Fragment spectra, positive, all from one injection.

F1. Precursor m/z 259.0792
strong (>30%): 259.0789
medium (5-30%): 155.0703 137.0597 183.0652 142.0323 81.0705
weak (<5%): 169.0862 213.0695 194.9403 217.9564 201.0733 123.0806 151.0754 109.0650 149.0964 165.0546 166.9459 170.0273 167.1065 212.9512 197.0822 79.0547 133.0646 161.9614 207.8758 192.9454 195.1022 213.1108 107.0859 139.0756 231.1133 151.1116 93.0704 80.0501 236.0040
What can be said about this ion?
Low-mass fragments fit 81.0705 C6H9+, 79.0547 C6H7+. Retention time: 141 s.

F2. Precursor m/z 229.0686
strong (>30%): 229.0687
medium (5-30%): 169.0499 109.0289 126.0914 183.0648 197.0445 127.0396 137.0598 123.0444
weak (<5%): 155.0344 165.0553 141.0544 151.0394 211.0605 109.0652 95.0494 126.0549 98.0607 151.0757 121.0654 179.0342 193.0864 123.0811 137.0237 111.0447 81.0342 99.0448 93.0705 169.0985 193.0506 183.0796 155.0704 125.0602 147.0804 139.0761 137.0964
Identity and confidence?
Best ion formula, uncertain: C8H14NaO6+. The call may need more than this one scan. (p = 0.67). Retention time: 156 s.
Peak assignments: 229.0687 = C8H14NaO6+ precursor; 169.0499 = C8H9O4+ (H5NaO2 lost); 155.0704 = C8H11O3+ (H3NaO3 lost); 155.0344 = C7H7O4+ (CH7NaO2 lost); 151.0394 = C8H7O3+ (H7NaO3 lost); 141.0544 = C7H9O3+ (CH5NaO3 lost); 137.0598 = C8H9O2+ (H5NaO4 lost); 137.0237 = C7H5O3+ (CH9NaO3 lost); 127.0396 = C6H7O3+ (C2H7NaO3 lost); 125.0602 = C7H9O2+ (CH5NaO4 lost); 123.0444 = C7H7O2+ (CH7NaO4 lost); 121.0654 = C8H9O+ (H5NaO5 lost); 111.0447 = C6H7O2+ (C2H7NaO4 lost); 109.0652 = C7H9O+ (CH5NaO5 lost); 109.0289 = C6H5O2+ (C2H9NaO4 lost); 99.0448 = C5H7O2+ (C3H7NaO4 lost); 95.0494 = C6H7O+ (C2H7NaO5 lost); 93.0705 = C7H9+ (CH5NaO6 lost); 81.0342 = C5H5O+ (C3H9NaO5 lost)

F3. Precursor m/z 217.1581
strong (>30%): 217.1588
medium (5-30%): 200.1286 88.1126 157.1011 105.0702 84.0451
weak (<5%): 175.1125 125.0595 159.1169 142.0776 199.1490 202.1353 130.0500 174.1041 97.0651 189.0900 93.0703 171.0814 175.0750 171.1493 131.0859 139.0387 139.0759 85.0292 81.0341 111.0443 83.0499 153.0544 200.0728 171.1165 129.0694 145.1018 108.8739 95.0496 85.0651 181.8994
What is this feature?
Best ion formula, uncertain: C15H21O+. Retention time: 158 s.

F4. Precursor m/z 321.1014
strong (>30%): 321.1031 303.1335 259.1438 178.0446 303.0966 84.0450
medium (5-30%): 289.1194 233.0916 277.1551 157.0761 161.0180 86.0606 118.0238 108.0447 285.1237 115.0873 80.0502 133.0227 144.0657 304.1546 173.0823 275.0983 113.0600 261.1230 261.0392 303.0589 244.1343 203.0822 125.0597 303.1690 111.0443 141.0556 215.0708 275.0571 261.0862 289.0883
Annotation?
Low-mass fragments fit 157.0761 C10H9N2+, 141.0556 C7H9O3+, 115.0873 C5H11N2O+, 86.0606 C4H8NO+, 84.0450 C4H6NO+, 80.0502 C5H6N+. Commonly read as 84.0450 (glutamate or glutamine fragment), though other structures fit. Retention time: 169 s.

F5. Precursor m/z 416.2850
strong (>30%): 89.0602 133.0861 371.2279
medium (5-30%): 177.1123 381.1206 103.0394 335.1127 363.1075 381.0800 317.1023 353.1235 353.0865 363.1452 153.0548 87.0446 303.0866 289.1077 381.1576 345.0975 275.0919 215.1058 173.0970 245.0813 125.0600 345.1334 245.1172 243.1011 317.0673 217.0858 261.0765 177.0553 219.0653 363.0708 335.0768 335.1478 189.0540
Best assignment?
Ion C18H42NO9+, likely [M+NH4]+ of C18H38O9; structure open. Class: Organooxygen compounds. (p = 0.89). Retention time: 177 s.
Peak assignments: 371.2279 = C16H35O9+ (C2H7N lost); 177.1123 = C8H17O4+; 177.0553 = C10H9O3+; 173.0970 = C12H13O+; 153.0548 = C8H9O3+; 133.0861 = C6H13O3+; 125.0600 = C7H9O2+; 103.0394 = C4H7O3+; 89.0602 = C4H9O2+; 87.0446 = C4H7O2+

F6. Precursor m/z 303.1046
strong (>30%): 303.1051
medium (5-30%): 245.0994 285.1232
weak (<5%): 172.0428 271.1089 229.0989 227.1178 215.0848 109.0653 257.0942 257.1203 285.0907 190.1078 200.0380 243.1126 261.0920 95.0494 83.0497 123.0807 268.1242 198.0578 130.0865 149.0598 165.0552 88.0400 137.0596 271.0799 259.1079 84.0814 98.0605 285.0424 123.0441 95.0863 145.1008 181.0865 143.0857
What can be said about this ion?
The ion is C11H20NaO8+. This ion alone may not settle the call. Retention time: 178 s.

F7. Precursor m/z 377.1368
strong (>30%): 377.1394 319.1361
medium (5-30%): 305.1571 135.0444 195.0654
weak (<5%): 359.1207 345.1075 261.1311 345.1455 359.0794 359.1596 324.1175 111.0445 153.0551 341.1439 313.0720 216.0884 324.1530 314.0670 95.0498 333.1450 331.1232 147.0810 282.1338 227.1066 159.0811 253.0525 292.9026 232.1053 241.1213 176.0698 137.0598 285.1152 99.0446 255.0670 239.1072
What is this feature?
Low-mass fragments fit 153.0551 C8H9O3+, 111.0445 C6H7O2+. Retention time: 178 s.

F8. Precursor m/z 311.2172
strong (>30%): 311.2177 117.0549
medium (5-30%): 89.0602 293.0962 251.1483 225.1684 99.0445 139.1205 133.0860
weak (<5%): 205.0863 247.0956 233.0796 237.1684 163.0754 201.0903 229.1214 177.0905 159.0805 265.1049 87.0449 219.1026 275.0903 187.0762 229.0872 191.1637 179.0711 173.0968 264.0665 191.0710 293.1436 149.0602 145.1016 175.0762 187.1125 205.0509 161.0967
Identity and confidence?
Best ion formula, uncertain: C12H28N6NaO2+. This ion alone may not settle the call. (p = 0.70). Retention time: 181 s.
Peak assignments: 311.2177 = C12H28N6NaO2+ precursor; 251.1483 = C10H20N4NaO2+ (C2H8N2 lost); 237.1684 = C10H22N4NaO+ (C2H6N2O lost); 225.1684 = C9H22N4NaO+ (C3H6N2O lost); 139.1205 = C6H16N2Na+ (C6H12N4O2 lost); 99.0445 = C5H7O2+; 87.0449 = C4H7O2+

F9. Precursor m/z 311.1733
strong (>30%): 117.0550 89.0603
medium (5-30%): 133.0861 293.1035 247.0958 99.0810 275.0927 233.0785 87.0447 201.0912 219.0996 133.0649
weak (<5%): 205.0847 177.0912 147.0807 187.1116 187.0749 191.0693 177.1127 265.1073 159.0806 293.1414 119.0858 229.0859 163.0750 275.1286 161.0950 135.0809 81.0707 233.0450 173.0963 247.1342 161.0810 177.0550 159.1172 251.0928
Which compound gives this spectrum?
Low-mass fragments fit 117.0550 C5H9O3+, 99.0810 C6H11O+, 89.0603 C4H9O2+, 87.0447 C4H7O2+. Commonly read as 89.0603 (polyethylene glycol unit), though other structures fit. Retention time: 183 s.

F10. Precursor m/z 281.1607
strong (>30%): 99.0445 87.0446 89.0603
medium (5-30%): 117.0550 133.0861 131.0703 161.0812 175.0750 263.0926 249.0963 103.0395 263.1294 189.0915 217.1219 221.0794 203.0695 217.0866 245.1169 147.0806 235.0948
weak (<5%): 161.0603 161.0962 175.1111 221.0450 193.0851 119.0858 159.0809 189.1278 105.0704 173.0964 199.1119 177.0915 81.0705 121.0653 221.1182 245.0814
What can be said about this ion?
Ion C12H25O7+, likely [M+H]+ of C12H24O7; structure open. (p = 0.88). Retention time: 185 s.
Possible structures for C12H24O7 [M+H]+ (probability): COC(=O)CCOCCOCCOCCOCCO, p=30%; COCCOC(=O)CCOCCOCCOCCO (in silico), p=4%; something else, p=66%
Peak assignments: 161.0962 = C11H13O+ (CH12O6 lost); 161.0812 = C7H13O4+ (C5H12O3 lost); 147.0806 = C10H11O+ (C2H14O6 lost); 133.0861 = C6H13O3+ (C6H12O4 lost); 131.0703 = C6H11O3+ (C6H14O4 lost); 117.0550 = C5H9O3+ (C7H16O4 lost); 103.0395 = C4H7O3+ (C8H18O4 lost); 99.0445 = C5H7O2+ (C7H18O5 lost); 89.0603 = C4H9O2+ (C8H16O5 lost); 87.0446 = C4H7O2+ (C8H18O5 lost)

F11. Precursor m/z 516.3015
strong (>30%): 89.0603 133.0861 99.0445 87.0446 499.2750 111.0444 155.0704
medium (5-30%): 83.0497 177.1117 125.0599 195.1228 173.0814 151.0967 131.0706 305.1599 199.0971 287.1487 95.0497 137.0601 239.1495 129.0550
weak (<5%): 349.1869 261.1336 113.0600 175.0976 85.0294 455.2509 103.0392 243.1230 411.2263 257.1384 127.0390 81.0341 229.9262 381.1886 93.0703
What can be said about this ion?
Best ion formula, uncertain: C22H46NO12+. (p = 0.69). Retention time: 185 s.
Possible structures for C22H42O12 [M+NH4]+ (probability): OCCOCCOCCOCCOC1COC2C(OCCOCCOCCOCCO)COC12, p=28%; O=C(CCCCC(=O)OCCOCCOCCOCCO)OCCOCCOCCOCCO, p=6%; OCCOCCOCCOCCOCCOC1COC2C(OCCOCCOCCO)COC12 (in silico), p=3%; something else, p=63%
Peak assignments: 499.2750 = C22H43O12+ (NH3 lost); 261.1336 = C12H21O6+; 239.1495 = C10H23O6+; 199.0971 = C10H15O4+; 195.1228 = C8H19O5+; 177.1117 = C8H17O4+; 175.0976 = C8H15O4+; 173.0814 = C8H13O4+; 155.0704 = C8H11O3+; 151.0967 = C6H15O4+; 137.0601 = C8H9O2+; 133.0861 = C6H13O3+; 131.0706 = C6H11O3+; 129.0550 = C6H9O3+; 125.0599 = C7H9O2+; 113.0600 = C6H9O2+; 111.0444 = C6H7O2+; 99.0445 = C5H7O2+; 95.0497 = C6H7O+; 89.0603 = C4H9O2+; 87.0446 = C4H7O2+; 85.0294 = C4H5O2+; 83.0497 = C5H7O+

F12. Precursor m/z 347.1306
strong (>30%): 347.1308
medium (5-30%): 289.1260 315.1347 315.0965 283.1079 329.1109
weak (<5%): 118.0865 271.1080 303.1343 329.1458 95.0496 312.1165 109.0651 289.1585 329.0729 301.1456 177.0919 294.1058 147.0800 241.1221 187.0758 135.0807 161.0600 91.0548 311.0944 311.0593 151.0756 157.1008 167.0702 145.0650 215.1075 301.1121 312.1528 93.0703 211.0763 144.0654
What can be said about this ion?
Best ion formula, uncertain: C13H24NaO9+. This ion alone may not settle the call. Retention time: 188 s.

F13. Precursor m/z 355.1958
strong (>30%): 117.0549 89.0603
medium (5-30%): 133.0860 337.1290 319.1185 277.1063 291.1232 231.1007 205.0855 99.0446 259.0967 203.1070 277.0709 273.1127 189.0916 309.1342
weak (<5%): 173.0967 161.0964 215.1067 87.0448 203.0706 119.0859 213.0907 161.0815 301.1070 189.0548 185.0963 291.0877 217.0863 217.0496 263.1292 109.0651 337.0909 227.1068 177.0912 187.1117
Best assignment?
Tentatively COC(=O)COCCOCCOCCOCCOCCOCCO or a related isomer (C15H30O9, [M+H]+). (p = 0.51). Retention time: 190 s.
Possible structures for C15H30O9 [M+H]+ (probability): COC(=O)COCCOCCOCCOCCOCCOCCO, p=27%; something else, p=73%
Peak assignments: 189.0916 = C12H13O2+ (C3H18O7 lost); 189.0548 = C11H9O3+ (C4H22O6 lost); 185.0963 = C13H13O+ (C2H18O8 lost); 173.0967 = C12H13O+ (C3H18O8 lost); 161.0964 = C11H13O+ (C4H18O8 lost); 161.0815 = C7H13O4+ (C8H18O5 lost); 133.0860 = C6H13O3+; 119.0859 = C9H11+; 117.0549 = C5H9O3+; 109.0651 = C7H9O+; 99.0446 = C5H7O2+; 89.0603 = C4H9O2+; 87.0448 = C4H7O2+

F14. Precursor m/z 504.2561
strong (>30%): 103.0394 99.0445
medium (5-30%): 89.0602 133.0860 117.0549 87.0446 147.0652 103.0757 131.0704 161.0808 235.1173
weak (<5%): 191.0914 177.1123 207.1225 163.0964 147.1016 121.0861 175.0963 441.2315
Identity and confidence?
Low-mass fragments fit 117.0549 C5H9O3+, 103.0757 C5H11O2+, 103.0394 C4H7O3+, 99.0445 C5H7O2+, 89.0602 C4H9O2+, 87.0446 C4H7O2+. Commonly read as 89.0602 (polyethylene glycol unit), though other structures fit. Formula candidates: C22H38N3O10+ (98% of fragment height). Retention time: 193 s.

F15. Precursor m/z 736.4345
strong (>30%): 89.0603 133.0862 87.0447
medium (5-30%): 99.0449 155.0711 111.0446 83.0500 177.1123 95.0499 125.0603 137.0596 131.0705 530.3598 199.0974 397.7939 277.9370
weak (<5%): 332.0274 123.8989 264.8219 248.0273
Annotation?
Ion C32H66NO17+, likely [M+NH4]+ of C32H62O17; structure open. (p = 0.85). Retention time: 202 s.
Possible structures for C32H62O17 [M+NH4]+ (probability): OCCOCCOCCOCCOCCOCCOCCOC1COC2C(OCCOCCOCCOCCOCCOCCO)COC12 (in silico), p=12%; something else, p=88%
Peak assignments: 332.0274 = C11H10NO11+; 199.0974 = C10H15O4+; 177.1123 = C8H17O4+; 155.0711 = C8H11O3+; 137.0596 = C8H9O2+; 133.0862 = C6H13O3+; 131.0705 = C6H11O3+; 125.0603 = C7H9O2+; 111.0446 = C6H7O2+; 99.0449 = C5H7O2+; 95.0499 = C6H7O+; 89.0603 = C4H9O2+; 87.0447 = C4H7O2+; 83.0500 = C5H7O+

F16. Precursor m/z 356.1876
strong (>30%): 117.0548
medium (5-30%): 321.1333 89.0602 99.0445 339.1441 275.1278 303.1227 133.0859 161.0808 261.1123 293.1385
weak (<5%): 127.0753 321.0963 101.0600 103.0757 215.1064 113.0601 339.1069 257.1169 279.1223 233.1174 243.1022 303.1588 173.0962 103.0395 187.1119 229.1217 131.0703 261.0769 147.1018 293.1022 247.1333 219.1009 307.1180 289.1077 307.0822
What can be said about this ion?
Low-mass fragments fit 117.0548 C5H9O3+, 99.0445 C5H7O2+, 89.0602 C4H9O2+. Retention time: 211 s.

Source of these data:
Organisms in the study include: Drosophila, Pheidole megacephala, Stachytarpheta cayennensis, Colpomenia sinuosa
Acquired on: Q Exactive
Preparation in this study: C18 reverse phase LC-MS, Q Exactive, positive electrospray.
Sample metadata: method: C18 reverse phase, positive mode, Q Exactive
Data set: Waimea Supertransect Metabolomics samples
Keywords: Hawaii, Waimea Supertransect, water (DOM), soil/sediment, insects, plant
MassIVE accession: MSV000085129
